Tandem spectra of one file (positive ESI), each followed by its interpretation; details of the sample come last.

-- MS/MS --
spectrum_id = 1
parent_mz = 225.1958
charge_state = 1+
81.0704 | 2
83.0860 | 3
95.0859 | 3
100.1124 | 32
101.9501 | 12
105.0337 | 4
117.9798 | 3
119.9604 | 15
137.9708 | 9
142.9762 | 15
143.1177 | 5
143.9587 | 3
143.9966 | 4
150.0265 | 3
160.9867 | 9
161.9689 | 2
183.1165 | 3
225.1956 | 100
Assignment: Low-mass fragments fit 143.1177 C7H15N2O+, 100.1124 C6H14N+, 95.0859 C7H11+. No confident formula. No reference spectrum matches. RT 2572 s.

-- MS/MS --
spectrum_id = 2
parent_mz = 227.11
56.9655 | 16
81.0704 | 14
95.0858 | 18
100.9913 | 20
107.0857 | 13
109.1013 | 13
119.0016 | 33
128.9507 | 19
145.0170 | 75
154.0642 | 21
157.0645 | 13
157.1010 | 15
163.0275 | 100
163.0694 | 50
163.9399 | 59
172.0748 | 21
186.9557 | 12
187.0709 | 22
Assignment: Low-mass fragments fit 109.1013 C8H13+, 107.0857 C8H11+, 95.0858 C7H11+. No confident formula. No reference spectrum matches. RT 2573 s.

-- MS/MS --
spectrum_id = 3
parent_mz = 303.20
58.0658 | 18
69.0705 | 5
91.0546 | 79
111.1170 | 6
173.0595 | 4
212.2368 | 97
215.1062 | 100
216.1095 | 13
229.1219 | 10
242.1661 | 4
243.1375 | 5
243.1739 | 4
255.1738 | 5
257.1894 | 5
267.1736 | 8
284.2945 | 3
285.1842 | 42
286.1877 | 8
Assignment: Low-mass fragments fit 111.1170 C8H15+, 91.0546 C7H7+. No confident formula. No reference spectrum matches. RT 2575 s.

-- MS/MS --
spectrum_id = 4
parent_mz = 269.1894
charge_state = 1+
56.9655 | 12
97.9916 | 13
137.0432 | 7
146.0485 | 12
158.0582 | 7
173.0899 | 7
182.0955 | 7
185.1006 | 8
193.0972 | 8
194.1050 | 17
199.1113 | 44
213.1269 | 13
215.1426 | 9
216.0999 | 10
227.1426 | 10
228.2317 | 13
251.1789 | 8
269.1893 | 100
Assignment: No confident formula. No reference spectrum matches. RT 2579 s.

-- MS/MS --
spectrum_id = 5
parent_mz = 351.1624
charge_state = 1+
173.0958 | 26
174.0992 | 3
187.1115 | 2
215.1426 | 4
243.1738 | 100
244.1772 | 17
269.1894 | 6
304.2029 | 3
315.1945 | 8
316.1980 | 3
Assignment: No confident formula. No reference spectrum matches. RT 2593 s.

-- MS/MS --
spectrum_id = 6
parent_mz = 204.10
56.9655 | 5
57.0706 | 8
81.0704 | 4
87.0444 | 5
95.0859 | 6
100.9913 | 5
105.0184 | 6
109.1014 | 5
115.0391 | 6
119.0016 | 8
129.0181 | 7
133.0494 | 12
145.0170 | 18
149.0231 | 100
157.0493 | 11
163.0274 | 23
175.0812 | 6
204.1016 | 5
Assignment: Low-mass fragments fit 133.0494 C5H9O4+, 109.1014 C8H13+, 105.0184 C3H5O4+, 95.0859 C7H11+, 87.0444 C4H7O2+. No confident formula. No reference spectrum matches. RT 2595 s.

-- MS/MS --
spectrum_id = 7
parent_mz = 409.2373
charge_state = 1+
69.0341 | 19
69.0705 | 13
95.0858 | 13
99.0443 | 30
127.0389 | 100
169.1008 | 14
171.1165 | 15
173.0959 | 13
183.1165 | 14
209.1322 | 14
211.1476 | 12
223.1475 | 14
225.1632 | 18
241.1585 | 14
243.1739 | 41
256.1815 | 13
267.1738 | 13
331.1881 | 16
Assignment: Low-mass fragments fit 171.1165 C13H15+, 169.1008 C13H13+, 127.0389 C6H7O3+, 99.0443 C5H7O2+, 95.0858 C7H11+. No confident formula. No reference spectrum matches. RT 2595 s.

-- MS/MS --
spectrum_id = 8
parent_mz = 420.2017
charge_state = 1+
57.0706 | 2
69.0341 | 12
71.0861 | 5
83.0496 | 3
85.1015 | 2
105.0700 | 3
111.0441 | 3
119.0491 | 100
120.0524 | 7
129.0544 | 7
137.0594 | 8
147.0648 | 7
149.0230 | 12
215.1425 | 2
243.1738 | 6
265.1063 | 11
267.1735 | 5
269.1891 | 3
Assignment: Low-mass fragments fit 147.0648 C6H11O4+, 129.0544 C6H9O3+. No confident formula. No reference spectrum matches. RT 2596 s.

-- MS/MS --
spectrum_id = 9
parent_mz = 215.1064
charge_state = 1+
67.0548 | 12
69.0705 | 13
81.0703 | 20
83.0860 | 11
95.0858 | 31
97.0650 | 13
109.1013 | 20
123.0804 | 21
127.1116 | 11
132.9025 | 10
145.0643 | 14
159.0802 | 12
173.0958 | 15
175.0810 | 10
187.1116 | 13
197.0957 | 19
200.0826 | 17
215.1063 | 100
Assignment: Low-mass fragments fit 145.0643 C10H9O+, 123.0804 C8H11O+, 109.1013 C8H13+, 97.0650 C6H9O+, 95.0858 C7H11+. No confident formula. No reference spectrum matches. RT 2597 s.

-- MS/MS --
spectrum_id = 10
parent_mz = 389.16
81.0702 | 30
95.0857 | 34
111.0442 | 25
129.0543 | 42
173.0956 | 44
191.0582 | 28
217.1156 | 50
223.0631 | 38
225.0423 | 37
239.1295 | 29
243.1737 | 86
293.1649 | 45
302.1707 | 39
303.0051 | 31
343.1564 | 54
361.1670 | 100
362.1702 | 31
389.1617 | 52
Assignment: Low-mass fragments fit 173.0956 C12H13O+, 129.0543 C6H9O3+, 111.0442 C6H7O2+, 95.0857 C7H11+, 81.0702 C6H9+. No confident formula. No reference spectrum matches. RT 2598 s.

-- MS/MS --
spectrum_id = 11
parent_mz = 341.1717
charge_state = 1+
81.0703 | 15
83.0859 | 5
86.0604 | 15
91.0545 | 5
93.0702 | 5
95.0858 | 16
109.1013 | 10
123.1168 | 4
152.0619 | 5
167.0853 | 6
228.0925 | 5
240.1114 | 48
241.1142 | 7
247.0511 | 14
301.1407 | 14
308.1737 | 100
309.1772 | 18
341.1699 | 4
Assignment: Low-mass fragments fit 109.1013 C8H13+, 95.0858 C7H11+, 86.0604 C4H8NO+. No confident formula. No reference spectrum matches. RT 2599 s.

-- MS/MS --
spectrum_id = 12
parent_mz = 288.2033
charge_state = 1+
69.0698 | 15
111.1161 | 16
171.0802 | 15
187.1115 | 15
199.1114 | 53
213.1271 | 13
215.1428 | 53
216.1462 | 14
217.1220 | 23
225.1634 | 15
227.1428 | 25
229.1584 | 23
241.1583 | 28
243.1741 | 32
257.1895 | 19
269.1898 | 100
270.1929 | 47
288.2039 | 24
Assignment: Low-mass fragments fit 69.0698 C5H9+. No confident formula. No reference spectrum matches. RT 2599 s.

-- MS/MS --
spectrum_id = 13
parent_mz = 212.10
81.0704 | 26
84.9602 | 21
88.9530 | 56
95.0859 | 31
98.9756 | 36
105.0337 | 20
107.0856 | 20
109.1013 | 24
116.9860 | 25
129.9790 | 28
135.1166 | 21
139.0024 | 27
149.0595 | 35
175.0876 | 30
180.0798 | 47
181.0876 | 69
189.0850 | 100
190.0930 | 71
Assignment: No confident formula. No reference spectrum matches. RT 2600 s.

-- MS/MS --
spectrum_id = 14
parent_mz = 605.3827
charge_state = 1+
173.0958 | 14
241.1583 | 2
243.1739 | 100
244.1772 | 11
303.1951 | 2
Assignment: No confident formula. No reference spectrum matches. RT 2606 s.

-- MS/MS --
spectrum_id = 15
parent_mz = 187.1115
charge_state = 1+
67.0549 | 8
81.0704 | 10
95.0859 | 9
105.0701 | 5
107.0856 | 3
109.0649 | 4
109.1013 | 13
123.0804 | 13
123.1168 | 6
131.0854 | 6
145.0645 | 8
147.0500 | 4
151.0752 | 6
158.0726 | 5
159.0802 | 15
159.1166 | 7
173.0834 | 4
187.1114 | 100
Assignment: Low-mass fragments fit 159.1166 C12H15+, 131.0854 C10H11+, 123.1168 C9H15+, 109.1013 C8H13+, 109.0649 C7H9O+, 107.0856 C8H11+, 105.0701 C8H9+, 95.0859 C7H11+. No confident formula. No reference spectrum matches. RT 2610 s.

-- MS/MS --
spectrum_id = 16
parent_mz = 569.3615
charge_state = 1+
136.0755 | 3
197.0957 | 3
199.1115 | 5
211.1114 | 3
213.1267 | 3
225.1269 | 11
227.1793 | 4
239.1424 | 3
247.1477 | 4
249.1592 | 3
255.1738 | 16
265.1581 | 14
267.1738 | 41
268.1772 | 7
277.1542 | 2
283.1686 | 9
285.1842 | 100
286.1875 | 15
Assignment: The ion at 285.1842 would be the monomer if this is a proton-bound dimer. No confident formula. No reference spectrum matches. RT 2612 s.

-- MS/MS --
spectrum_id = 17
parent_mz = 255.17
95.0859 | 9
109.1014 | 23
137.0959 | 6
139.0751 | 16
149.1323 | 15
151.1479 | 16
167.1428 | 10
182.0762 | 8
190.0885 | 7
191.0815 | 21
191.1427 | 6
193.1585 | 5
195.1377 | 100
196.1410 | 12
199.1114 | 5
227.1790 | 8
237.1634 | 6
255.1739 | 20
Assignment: Low-mass fragments fit 167.1428 C11H19O+, 151.1479 C11H19+, 149.1323 C11H17+, 139.0751 C8H11O2+, 137.0959 C9H13O+, 109.1014 C8H13+, 95.0859 C7H11+. No confident formula. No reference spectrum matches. RT 2617 s.

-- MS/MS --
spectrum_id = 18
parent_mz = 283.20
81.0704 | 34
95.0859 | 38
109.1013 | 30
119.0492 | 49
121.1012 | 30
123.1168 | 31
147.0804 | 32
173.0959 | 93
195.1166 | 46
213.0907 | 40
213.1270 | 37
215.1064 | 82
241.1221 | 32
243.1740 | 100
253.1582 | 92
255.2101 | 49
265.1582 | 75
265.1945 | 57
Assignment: Low-mass fragments fit 123.1168 C9H15+, 109.1013 C8H13+, 95.0859 C7H11+. No confident formula. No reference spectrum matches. RT 2618 s.

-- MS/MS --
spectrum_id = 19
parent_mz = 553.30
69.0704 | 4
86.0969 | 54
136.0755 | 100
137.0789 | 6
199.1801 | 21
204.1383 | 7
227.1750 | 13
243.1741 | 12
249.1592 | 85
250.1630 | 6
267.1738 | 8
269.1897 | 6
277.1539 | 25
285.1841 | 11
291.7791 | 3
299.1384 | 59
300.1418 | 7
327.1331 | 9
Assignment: Low-mass fragments fit 136.0755 C8H10NO+. No confident formula. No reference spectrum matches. RT 2618 s.

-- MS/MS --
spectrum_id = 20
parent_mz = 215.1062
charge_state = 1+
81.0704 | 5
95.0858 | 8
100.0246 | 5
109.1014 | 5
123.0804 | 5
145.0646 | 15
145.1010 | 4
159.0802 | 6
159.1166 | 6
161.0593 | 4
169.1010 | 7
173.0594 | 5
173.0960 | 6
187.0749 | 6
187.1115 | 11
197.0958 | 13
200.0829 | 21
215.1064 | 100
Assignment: Low-mass fragments fit 169.1010 C13H13+, 159.1166 C12H15+, 145.1010 C11H13+, 123.0804 C8H11O+, 109.1014 C8H13+, 95.0858 C7H11+. No confident formula. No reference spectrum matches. RT 2619 s.

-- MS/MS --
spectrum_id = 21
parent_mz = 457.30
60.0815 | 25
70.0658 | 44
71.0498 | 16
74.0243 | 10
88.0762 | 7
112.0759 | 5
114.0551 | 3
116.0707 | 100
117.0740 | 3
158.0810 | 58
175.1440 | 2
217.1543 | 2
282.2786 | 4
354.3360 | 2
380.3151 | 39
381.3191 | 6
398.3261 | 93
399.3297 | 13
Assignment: Low-mass fragments fit 158.0810 C7H12NO3+, 116.0707 C5H10NO2+. No confident formula. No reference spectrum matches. RT 2619 s.

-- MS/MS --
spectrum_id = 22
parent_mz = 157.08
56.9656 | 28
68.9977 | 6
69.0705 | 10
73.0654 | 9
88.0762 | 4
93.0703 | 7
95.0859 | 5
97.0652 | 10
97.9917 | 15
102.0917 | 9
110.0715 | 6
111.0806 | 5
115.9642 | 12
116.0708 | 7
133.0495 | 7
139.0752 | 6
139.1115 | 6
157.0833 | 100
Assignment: Low-mass fragments fit 95.0859 C7H11+. No confident formula. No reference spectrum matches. RT 2620 s.

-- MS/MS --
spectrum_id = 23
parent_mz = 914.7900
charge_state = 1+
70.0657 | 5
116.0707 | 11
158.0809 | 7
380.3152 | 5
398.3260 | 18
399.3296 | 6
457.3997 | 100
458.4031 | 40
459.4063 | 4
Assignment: Low-mass fragments fit 158.0809 C7H12NO3+, 116.0707 C5H10NO2+. No confident formula. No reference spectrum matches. RT 2623 s.

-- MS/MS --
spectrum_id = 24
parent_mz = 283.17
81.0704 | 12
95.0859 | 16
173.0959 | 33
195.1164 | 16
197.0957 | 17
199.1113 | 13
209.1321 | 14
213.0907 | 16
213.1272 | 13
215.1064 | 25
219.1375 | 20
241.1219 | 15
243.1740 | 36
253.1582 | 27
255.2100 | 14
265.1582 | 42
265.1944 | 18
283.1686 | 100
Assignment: Low-mass fragments fit 95.0859 C7H11+. No confident formula. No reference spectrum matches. RT 2624 s.

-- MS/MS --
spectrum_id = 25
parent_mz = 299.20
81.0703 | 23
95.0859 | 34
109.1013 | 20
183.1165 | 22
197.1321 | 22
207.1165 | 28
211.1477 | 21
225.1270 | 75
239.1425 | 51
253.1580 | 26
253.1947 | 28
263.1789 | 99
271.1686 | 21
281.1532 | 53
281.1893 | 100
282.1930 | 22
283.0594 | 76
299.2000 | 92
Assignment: Low-mass fragments fit 109.1013 C8H13+, 95.0859 C7H11+. No confident formula. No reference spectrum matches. RT 2624 s.

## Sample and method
Sample origin: Aspergillus wentii
Instrument: Q Exactive
Study design: Fungal artificial chromosome mass spectrometry (FAC-MS) study in which Aspergillus species extracts are used to detect metabolites from heterologously expressed biosynthetic gene clusters. Runs cover A. aculeatus, A. terreus and A. wentii, four each.
Project: FAC-MS A terreus
Accession: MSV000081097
